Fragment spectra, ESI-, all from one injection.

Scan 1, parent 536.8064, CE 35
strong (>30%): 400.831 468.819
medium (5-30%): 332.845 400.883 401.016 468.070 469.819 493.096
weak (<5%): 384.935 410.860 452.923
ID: Reads as inorganic or metal-containing ion.

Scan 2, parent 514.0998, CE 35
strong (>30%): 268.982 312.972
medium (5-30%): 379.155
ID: Reads as inorganic or metal-containing ion.

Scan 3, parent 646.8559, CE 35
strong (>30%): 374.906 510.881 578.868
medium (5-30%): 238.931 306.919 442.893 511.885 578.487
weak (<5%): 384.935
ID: Reads as inorganic or metal-containing ion.

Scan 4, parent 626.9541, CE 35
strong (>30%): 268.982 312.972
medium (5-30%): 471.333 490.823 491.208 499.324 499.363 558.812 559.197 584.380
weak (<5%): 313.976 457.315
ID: Reads as inorganic or metal-containing ion.

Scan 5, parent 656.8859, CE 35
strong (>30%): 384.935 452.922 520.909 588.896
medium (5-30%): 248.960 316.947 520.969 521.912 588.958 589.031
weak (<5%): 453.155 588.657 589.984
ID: Reads as inorganic or metal-containing ion.

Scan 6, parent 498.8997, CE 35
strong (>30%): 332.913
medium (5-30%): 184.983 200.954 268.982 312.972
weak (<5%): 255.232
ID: Reads as inorganic or metal-containing ion.

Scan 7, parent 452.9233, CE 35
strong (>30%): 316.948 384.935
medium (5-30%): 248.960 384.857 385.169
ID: Reads as inorganic or metal-containing ion.

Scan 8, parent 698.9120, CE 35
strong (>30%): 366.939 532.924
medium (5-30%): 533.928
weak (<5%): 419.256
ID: Reads as inorganic or metal-containing ion.

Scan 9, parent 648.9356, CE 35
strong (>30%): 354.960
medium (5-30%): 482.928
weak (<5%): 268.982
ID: Reads as inorganic or metal-containing ion.

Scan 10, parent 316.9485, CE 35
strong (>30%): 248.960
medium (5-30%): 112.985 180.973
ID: Reads as inorganic or metal-containing ion.

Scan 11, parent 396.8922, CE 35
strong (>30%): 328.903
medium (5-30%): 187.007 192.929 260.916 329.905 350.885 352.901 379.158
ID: Likely salt cluster ion: C2H5N2O14PNa2K-.

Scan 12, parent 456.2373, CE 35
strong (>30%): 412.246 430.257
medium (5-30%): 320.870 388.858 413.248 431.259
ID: Best ion formula, uncertain: C26H34NO6-. Much of the strong signal is not assigned to this ion.

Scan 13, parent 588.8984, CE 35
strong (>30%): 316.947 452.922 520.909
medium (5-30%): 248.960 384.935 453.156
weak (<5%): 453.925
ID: Reads as inorganic or metal-containing ion.

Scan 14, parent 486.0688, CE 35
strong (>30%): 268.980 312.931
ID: Reads as inorganic or metal-containing ion. A better scan would help confirm this.

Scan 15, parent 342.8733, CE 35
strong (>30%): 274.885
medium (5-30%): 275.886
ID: Reads as inorganic or metal-containing ion.

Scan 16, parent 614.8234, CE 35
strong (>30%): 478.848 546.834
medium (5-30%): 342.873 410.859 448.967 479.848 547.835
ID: Reads as inorganic or metal-containing ion.
